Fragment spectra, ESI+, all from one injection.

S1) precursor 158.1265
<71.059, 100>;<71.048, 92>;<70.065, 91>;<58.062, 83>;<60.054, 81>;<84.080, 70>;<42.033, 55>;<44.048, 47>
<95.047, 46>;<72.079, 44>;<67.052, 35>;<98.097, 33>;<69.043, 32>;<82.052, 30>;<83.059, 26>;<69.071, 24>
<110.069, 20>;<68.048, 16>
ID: Fragments with one fitting formula: 84.080 C5H10N+, 72.079 C4H10N+, 71.059 C3H7N2+, 69.043 C3H5N2+, 44.048 C2H6N+, 42.033 C2H4N+. Tentative formulas, best first: C7H16N3O+ 0.28. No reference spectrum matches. RT = 469 s

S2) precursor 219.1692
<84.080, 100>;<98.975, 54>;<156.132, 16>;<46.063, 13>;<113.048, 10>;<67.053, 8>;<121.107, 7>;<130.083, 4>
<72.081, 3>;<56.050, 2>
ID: Likely formula C10H22N2O3 ([M+H]+, ion C10H23N2O3+). RT = 469 s.
Peak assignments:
  46.063 C2H8N+ (C8H15NO3 lost)
  67.053 C5H7+ (C5H16N2O3 lost)
  84.080 C5H10N+ (C5H13NO3 lost)

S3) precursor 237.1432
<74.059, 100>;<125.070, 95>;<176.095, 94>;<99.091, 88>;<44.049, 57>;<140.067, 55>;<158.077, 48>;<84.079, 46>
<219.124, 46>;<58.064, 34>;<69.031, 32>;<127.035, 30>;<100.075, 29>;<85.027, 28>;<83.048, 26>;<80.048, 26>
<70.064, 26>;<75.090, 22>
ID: Fragments with one fitting formula: 99.091 C5H11N2+, 84.079 C5H10N+, 75.090 C3H11N2+, 74.059 C3H8NO+, 70.064 C4H8N+, 58.064 C3H8N+, 44.049 C2H6N+. Tentative formulas, best first: C10H17N6O+ 0.09. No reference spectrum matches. RT = 469 s

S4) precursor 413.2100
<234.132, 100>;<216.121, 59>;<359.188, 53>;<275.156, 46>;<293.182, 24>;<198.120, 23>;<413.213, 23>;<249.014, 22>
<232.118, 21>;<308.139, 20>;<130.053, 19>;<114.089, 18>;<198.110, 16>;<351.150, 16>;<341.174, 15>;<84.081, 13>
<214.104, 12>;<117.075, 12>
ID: Fragments with one fitting formula: 84.081 C5H10N+. No formula scored well. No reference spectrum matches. RT = 469 s

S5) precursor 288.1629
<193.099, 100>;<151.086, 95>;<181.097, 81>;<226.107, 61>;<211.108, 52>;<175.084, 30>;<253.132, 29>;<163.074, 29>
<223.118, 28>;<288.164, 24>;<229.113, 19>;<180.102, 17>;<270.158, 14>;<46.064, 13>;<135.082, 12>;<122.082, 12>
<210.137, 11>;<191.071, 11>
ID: Fragments with one fitting formula: 46.064 C2H8N+. No formula scored well. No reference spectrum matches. RT = 474 s

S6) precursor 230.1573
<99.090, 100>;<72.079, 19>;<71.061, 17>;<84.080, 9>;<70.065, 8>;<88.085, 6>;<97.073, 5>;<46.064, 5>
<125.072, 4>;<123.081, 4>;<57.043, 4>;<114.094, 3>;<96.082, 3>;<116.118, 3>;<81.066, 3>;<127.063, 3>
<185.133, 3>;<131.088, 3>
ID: Fragments with one fitting formula: 99.090 C5H11N2+, 88.085 C3H10N3+, 84.080 C5H10N+, 72.079 C4H10N+, 70.065 C4H8N+. No formula scored well. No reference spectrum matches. RT = 474 s

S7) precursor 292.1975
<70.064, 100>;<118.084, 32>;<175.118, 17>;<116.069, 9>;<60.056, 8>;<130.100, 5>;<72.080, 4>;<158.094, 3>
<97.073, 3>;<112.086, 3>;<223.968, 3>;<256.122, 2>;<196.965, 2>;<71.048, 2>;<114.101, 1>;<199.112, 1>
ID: Fragments with one fitting formula: 118.084 C5H12NO2+, 116.069 C5H10NO2+, 70.064 C4H8N+. Tentative formulas, best first: C16H26N3O2+ 0.10. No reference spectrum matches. RT = 485 s

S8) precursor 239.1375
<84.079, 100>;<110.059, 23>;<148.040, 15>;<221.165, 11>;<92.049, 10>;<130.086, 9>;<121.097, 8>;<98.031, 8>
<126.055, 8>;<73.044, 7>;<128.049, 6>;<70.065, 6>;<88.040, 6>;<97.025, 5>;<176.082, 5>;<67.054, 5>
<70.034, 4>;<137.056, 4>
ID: Fragments with one fitting formula: 88.040 C3H6NO2+, 84.079 C5H10N+, 70.065 C4H8N+. Tentative formulas, best first: C12H19N2O3+ 0.16. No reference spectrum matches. RT = 488 s

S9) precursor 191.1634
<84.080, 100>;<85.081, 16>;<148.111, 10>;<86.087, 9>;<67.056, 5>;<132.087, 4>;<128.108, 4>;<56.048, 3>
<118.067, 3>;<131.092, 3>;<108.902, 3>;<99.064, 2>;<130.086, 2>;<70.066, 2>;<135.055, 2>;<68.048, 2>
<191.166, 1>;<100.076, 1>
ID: No formula scored well. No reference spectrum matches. RT = 500 s

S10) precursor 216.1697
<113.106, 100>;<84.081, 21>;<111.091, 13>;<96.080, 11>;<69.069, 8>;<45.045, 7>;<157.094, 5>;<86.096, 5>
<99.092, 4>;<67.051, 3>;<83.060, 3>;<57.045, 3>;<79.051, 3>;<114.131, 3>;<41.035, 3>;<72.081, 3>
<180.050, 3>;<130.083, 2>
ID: Best ion formula, uncertain: C10H22N3O2+. RT = 503 s.
Peak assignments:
  69.069 C5H9+ (C5H13N3O2 lost)
  84.081 C5H10N+ (C5H12N2O2 lost)
  86.096 C5H12N+ (C5H10N2O2 lost)
  96.080 C6H10N+ (C4H12N2O2 lost)
  99.092 C5H11N2+ (C5H11NO2 lost)
  111.091 C6H11N2+ (C4H11NO2 lost)
  113.106 C6H13N2+ (C4H9NO2 lost)
  157.094 C7H13N2O2+ (C3H9N lost)

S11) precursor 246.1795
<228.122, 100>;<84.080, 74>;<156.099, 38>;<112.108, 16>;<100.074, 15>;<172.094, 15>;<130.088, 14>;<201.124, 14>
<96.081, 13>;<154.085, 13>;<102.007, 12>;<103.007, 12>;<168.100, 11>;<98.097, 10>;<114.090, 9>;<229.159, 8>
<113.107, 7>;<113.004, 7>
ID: Ion formula C11H24N3O3+; adduct and structure open. This scan alone may not settle the call. RT = 504 s

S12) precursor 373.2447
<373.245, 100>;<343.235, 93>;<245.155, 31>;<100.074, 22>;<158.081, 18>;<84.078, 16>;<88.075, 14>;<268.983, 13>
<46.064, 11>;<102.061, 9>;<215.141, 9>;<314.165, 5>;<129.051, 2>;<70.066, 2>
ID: Neutral losses: CH2O to 343.235. Fragments with one fitting formula: 88.075 C4H10NO+, 46.064 C2H8N+. Tentative formulas, best first: C22H33N2O3+ 0.28. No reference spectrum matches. RT = 504 s

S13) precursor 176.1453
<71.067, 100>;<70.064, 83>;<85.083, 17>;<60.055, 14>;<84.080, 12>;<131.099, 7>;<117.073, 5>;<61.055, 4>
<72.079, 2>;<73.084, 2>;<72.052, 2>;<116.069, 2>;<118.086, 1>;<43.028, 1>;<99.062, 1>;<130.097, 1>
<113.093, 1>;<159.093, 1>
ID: Neutral losses: C3H9NO2 to 85.083. No formula scored well. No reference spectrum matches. RT = 519 s

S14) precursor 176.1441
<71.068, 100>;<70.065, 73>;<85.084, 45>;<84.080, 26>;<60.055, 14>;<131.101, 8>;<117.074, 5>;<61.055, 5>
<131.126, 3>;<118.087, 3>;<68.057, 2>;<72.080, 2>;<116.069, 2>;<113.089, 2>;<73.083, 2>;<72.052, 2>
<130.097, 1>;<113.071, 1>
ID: Fragments with one fitting formula: 84.080 C5H10N+, 70.065 C4H8N+. No formula scored well. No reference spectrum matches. RT = 521 s

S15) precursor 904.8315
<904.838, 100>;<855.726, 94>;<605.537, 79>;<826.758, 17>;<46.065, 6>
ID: Best ion formula, uncertain: C57H110NO6+. RT = 583 s.
Peak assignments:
  826.758 C54H100NO4+ (C3H10O2 lost)
  904.838 precursor

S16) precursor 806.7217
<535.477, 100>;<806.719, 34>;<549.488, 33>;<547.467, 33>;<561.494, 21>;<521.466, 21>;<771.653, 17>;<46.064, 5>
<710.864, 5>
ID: Best ion formula, uncertain: C50H96NO6+. This scan alone may not settle the call. RT = 584 s

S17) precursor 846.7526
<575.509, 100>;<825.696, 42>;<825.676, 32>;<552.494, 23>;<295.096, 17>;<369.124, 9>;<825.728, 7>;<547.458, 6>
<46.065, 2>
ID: Best ion formula, uncertain: C53H100NO6+. Class: Glycerolipids. RT = 586 s.
Peak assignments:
  552.494 C34H66NO4+

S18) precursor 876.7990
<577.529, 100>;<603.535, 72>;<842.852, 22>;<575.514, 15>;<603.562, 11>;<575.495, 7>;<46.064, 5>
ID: Ion formula C55H106NO6+; adduct and structure open. RT = 588 s

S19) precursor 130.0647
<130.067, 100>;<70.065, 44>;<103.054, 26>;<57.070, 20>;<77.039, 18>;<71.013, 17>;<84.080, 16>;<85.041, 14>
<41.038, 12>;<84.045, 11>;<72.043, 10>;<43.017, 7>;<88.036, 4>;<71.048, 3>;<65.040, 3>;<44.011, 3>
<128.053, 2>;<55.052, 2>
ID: Neutral losses: HCN to 103.054. Fragments with one fitting formula: 65.040 C5H5+. No formula scored well. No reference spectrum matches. RT = 598 s

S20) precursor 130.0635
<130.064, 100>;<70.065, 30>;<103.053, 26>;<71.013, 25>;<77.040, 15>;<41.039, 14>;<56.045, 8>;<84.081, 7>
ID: Ion formula C9H8N+; adduct and structure open. RT = 600 s

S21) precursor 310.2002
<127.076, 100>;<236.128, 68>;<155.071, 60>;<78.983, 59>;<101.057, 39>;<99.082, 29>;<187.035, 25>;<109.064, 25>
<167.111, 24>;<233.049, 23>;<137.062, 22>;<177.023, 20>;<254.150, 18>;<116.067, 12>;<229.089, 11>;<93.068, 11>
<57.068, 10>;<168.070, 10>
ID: Fragments with one fitting formula: 127.076 C7H11O2+, 99.082 C6H11O+, 57.068 C4H9+. No formula scored well. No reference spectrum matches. RT = 600 s

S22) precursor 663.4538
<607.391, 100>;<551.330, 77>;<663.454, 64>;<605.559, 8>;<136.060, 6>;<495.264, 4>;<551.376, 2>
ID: [M+H]+ of C42H63O4P; a weak lead is Tris(2,4-di-tert-butylphenyl)phosphate, CC(C)(C)c1ccc(OP(=O)(Oc2ccc(C(C)(C)C)cc2C(C)(C)C)Oc2ccc(C(C)(C)C)cc2C(C)(C)C)c(C(C)(C)C)c1 or something close to it. Class: Organic phosphoric acids and derivatives. RT = 600 s.
Peak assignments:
  495.264 C30H40O4P+ (C12H24 lost)
  551.330 C34H48O4P+ (C8H16 lost)
  607.391 C38H56O4P+ (C4H8 lost)
  663.454 precursor
Possible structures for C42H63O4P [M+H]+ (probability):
  Tris(2,4-di-tert-butylphenyl)phosphate, CC(C)(C)c1ccc(OP(=O)(Oc2ccc(C(C)(C)C)cc2C(C)(C)C)Oc2ccc(C(C)(C)C)cc2C(C)(C)C)c(C(C)(C)C)c1 0.30
  tris(3,4-ditert-butylphenyl) phosphate, CC(C)(C)c1ccc(OP(=O)(Oc2ccc(C(C)(C)C)c(C(C)(C)C)c2)Oc2ccc(C(C)(C)C)c(C(C)(C)C)c2)cc1C(C)(C)C 0.06
  tris(3,5-ditert-butylphenyl) phosphate, CC(C)(C)c1cc(OP(=O)(Oc2cc(C(C)(C)C)cc(C(C)(C)C)c2)Oc2cc(C(C)(C)C)cc(C(C)(C)C)c2)cc(C(C)(C)C)c1 0.05
  tris(2,6-ditert-butylphenyl) phosphate, CC(C)(C)c1cccc(C(C)(C)C)c1OP(=O)(Oc1c(C(C)(C)C)cccc1C(C)(C)C)Oc1c(C(C)(C)C)cccc1C(C)(C)C 0.05
  tris(2,5-ditert-butylphenyl) phosphate, CC(C)(C)c1ccc(C(C)(C)C)c(OP(=O)(Oc2cc(C(C)(C)C)ccc2C(C)(C)C)Oc2cc(C(C)(C)C)ccc2C(C)(C)C)c1 0.04
  not listed 0.50

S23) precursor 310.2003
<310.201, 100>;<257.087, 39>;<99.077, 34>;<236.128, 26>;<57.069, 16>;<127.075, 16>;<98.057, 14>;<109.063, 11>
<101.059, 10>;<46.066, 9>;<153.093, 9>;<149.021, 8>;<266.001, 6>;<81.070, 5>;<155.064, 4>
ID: Best ion formula, uncertain: C17H28NO4+. This scan alone may not settle the call. RT = 601 s

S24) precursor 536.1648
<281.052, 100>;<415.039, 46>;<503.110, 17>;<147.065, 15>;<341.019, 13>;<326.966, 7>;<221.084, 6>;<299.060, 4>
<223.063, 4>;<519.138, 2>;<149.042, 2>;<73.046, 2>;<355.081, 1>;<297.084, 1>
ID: Reads as siloxane background ion. RT = 602 s

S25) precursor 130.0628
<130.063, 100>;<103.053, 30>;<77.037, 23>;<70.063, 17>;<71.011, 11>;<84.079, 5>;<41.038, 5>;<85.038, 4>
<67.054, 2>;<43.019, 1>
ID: Neutral losses: HCN to 103.053. Fragments with one fitting formula: 71.011 C3H3O2+, 67.054 C5H7+, 41.038 C3H5+. No formula scored well. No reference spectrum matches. RT = 603 s

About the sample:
Preparation in this study: UPLC-QTOF-MS of vinegar, positive mode.
Study design: Metabolites in vinegar were profiled by UPLC-QTOF-MS.
Method: positive mode UPLC-QTOF
Run type: pooled QC
Project: Analysis of metabolites in vinegar using UPLC-Qtof-MS
